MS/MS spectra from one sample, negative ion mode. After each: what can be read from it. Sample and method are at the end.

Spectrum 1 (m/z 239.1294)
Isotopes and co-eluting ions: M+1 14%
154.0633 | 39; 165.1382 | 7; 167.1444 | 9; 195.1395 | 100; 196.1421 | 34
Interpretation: Likely formula C13H20O4 ([M-H]-, ion C13H19O4-). Confidence 0.79. tR 5.1 min. Energy setting: 30.
Structure candidates for C13H20O4 [M-H]-, most likely first: 0.09 Deoxysporothric acid, C=C(C(=O)O)C1CC(CCCCCC)OC1=O; 0.05 2-oxo-8-propan-2-yl-1-oxaspiro[4.5]decane-3-carboxylic acid, CC(C)C1CCC2(CC1)CC(C(=O)O)C(=O)O2; 0.86 not listed
Peak formulas, by exact mass: 154.0633 C8H10O3-•; 167.1444 C11H19O- (loss of C2O3); 195.1395 C12H19O2- (loss of CO2)

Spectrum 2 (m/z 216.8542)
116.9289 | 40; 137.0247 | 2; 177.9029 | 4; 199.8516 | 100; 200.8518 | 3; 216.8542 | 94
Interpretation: Likely inorganic or metal-containing ion. Confidence 0.80. tR 5.2 min. Energy setting: 30.

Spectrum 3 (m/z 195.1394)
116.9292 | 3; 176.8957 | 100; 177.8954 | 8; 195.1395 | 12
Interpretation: The ion is C12H19O2-. Possibly formed in the source. The spectrum may be mixed. tR 5.1 min. Energy setting: 30.

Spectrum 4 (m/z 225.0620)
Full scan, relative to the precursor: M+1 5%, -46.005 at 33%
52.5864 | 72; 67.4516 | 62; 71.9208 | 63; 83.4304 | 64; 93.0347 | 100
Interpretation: The ion is C7H13O8-. A better scan would help confirm this. Some main peaks are unassigned, so the spectrum may be mixed. tR 5.1 min. Energy setting: 30.

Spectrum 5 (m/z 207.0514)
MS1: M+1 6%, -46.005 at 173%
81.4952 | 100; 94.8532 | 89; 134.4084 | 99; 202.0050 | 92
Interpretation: The ion is C7H11O7-. A better scan would help confirm this. Some main peaks are unassigned, so the spectrum may be mixed. tR 5.2 min. Energy setting: 30.

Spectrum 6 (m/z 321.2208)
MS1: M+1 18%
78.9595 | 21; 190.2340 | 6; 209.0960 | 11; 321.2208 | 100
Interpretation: [M-H]- of C16H35O4P; a weak lead is Bis(2-ethylhexyl) phosphate, CCCCC(CC)COP(=O)(O)OCC(CC)CCCC or something close to it. Class: Organic phosphoric acids and derivatives. Confidence 0.64. tR 5.2 min. Energy setting: 30.
Structure candidates for C16H35O4P [M-H]-, most likely first: 0.43 Bis(2-ethylhexyl) phosphate, CCCCC(CC)COP(=O)(O)OCC(CC)CCCC; 0.11 dioctyl hydrogen phosphate, CCCCCCCCOP(=O)(O)OCCCCCCCC; 0.10 hexadecyl dihydrogen phosphate, CCCCCCCCCCCCCCCCOP(=O)(O)O; 0.04 bis(5-methylheptyl) hydrogen phosphate, CCC(C)CCCCOP(=O)(O)OCCCCC(C)CC; 0.03 2-ethylhexyl octan-2-yl hydrogen phosphate, CCCCCCC(C)OP(=O)(O)OCC(CC)CCCC; 0.29 not listed
Peak formulas, by exact mass: 78.9595 O3P-; 209.0960 C8H18O4P-; 321.2208 C16H34O4P- precursor

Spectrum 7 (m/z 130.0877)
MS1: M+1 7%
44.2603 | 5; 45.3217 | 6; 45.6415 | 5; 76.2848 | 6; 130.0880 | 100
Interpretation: The ion is C6H12NO2-. A better scan would help confirm this. tR 5.2 min. Energy setting: 30.

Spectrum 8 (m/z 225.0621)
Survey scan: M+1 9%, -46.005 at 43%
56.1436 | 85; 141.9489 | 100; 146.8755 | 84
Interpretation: The ion is C7H13O8-. A better scan would help confirm this. Some main peaks are unassigned, so the spectrum may be mixed. tR 5.2 min. Energy setting: 30.

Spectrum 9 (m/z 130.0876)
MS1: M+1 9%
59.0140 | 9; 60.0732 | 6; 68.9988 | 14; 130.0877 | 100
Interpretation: Likely formula C6H13NO2 ([M-H]-, ion C6H12NO2-). Confidence 0.83. tR 5.1 min. Energy setting: 30.
Structure candidates for C6H13NO2 [M-H]-, most likely first: 0.15 beta-Homovaline, CC(C)C(N)CC(=O)O; 0.03 3-Aminocaproic acid, CCCC(N)CC(=O)O; 0.82 not listed
Peak formulas, by exact mass: 59.0140 C2H3O2- (loss of C4H9N); 68.9988 C3HO2- (loss of C3H11N); 130.0877 C6H12NO2- precursor

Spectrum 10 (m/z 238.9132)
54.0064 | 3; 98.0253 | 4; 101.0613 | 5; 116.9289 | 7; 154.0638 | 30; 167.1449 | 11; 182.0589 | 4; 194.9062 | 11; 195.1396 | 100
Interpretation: Likely inorganic or metal-containing ion. A better scan would help confirm this. Confidence 0.78. The spectrum may be mixed. tR 5.2 min. Energy setting: 30.

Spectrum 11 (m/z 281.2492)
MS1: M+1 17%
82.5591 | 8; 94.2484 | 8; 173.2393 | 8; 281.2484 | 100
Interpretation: The ion is C18H33O2-. A better scan would help confirm this. tR 5.2 min. Energy setting: 30.

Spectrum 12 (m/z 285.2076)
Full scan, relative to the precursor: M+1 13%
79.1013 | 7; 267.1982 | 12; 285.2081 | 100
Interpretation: Likely formula C16H30O4 ([M-H]-, ion C16H29O4-). A better scan would help confirm this. Confidence 0.85. tR 5.2 min. Energy setting: 30.
Peak formulas, by exact mass: 267.1982 C16H27O3- (loss of H2O); 285.2081 C16H29O4- precursor

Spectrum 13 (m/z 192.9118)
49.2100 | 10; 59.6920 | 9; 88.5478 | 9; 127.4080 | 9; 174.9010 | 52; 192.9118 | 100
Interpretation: Likely inorganic or metal-containing ion. A better scan would help confirm this. Confidence 0.78. tR 5.2 min. Energy setting: 30.

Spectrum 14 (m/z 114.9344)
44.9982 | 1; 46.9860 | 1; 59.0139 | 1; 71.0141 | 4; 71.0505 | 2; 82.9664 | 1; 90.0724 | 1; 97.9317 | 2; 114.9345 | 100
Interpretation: No confident match or formula. tR 5.2 min. Energy setting: 30.

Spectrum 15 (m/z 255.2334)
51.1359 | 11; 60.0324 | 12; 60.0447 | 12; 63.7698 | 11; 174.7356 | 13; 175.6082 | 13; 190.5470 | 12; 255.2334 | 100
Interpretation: Best ion formula, uncertain: C16H31O2-. A better scan would help confirm this. The spectrum may be mixed. tR 5.2 min. Energy setting: 30.

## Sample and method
Organism: Thermus thermophilus
Mass spectrometer: Thermo Orbitrap Exploris 120
Preparation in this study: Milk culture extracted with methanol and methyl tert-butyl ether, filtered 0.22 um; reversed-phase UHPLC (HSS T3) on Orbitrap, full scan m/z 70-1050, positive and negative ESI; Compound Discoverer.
Group: thermophile
Treatment: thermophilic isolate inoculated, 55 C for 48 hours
Strain: isolate AR1
Method: negative ion mode
Material: sterilized milk culture
Study: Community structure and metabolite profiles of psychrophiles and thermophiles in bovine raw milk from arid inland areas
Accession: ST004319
